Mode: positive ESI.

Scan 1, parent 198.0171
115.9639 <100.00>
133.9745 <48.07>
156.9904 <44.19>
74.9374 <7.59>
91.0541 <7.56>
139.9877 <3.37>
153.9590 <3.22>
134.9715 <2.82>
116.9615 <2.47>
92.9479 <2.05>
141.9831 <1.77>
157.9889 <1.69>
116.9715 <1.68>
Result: Likely inorganic or metal-containing ion. (p = 0.80). Observed at 727 s.

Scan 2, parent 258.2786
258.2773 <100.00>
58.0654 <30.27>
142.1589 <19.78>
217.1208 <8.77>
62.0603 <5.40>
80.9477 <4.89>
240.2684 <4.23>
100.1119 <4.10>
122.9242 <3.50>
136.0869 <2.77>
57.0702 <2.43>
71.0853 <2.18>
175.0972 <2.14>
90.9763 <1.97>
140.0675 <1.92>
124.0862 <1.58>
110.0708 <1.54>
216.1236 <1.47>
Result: Losses from the precursor: H2O to 240.2684. Formula candidates: C16H36NO+ (score 0.90, explains 49%). Top candidate: [M+H]+ of C16H35NO. Under C16H36NO+: fragment formulas: 240.2684 C16H34N+, 142.1589 C9H20N+, 100.1119 C6H14N+, 71.0853 C5H11+, 62.0603 C2H8NO+, 58.0654 C3H8N+, 57.0702 C4H9+. Observed at 726 s.

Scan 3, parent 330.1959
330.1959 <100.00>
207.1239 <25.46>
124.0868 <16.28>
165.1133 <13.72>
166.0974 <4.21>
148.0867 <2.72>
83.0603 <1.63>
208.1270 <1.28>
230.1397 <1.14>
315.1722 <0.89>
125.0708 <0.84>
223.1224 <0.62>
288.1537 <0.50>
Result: By mass alone: 166.0974 C8H12N3O+, 165.1133 C8H13N4+, 148.0867 C8H10N3+, 124.0868 C6H10N3+, 83.0603 C4H7N2+. Observed at 725 s.

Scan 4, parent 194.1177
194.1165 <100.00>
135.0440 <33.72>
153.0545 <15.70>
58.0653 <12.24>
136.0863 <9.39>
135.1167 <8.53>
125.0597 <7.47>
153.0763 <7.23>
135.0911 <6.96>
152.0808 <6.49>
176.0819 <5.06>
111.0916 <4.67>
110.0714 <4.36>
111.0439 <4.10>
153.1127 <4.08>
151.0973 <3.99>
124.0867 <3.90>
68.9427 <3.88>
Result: Ion C11H16NO2+, likely [M+H]+ of C11H15NO2; structure open. Observed at 725 s.

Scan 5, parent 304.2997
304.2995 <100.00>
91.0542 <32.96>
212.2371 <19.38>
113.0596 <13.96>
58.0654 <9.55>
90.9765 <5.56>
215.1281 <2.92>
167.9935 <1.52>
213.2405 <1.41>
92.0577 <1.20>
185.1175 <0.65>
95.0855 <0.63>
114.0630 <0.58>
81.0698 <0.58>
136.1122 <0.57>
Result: [M]+ of C21H38N; a weak lead is Benzododecinium, CCCCCCCCCCCC[N+](C)(C)Cc1ccccc1 or something close to it. (p = 0.70). Observed at 725 s.
Structure candidates for C21H38N [M]+, most likely first: Benzododecinium, CCCCCCCCCCCC[N+](C)(C)Cc1ccccc1: 0.70; not listed: 0.30
Peaks: 58.0654 C3H8N+; 91.0542 C7H7+; 212.2371 C14H30N+; 304.2995 precursor

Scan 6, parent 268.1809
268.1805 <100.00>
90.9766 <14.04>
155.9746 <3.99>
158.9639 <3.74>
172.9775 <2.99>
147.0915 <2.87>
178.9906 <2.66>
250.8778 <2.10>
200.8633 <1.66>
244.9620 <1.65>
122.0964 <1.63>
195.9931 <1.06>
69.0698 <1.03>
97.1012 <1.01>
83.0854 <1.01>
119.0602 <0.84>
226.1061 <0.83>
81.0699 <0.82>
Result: Ion formula probably C17H22N3+. This spectrum alone may not be enough to confirm it. Observed at 726 s.

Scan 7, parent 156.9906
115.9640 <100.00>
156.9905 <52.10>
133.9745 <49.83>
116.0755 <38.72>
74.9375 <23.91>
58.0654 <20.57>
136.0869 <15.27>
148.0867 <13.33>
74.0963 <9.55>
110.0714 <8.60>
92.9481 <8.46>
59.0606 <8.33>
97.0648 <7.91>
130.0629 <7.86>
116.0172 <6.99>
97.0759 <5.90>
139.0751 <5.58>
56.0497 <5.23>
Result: Probably not a sample metabolite as such: nickel adduct ion, NiC4H7N2O+. (p = 0.62). Observed at 726 s.

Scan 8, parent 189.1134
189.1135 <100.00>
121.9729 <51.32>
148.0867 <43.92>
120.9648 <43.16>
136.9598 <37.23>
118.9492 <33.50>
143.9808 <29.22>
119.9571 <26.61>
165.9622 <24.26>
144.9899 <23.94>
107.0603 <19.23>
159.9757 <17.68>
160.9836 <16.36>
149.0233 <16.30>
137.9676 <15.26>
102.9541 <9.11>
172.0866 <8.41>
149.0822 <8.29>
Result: Ion formula C10H13N4+; adduct and structure open. A better scan would help confirm this. Much of the strong signal is not assigned to this ion. Observed at 726 s.

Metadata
Source given for the study: built environment
Instrument: Q Exactive
Study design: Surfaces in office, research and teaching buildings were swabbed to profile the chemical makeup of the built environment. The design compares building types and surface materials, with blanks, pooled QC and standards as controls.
This injection: extract: 50% ethanol; setting: teaching building; material: wood surface swab; surface location: Table; method: C18 positive ESI Q Exactive Plus
Data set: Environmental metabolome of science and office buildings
Keywords: built environment
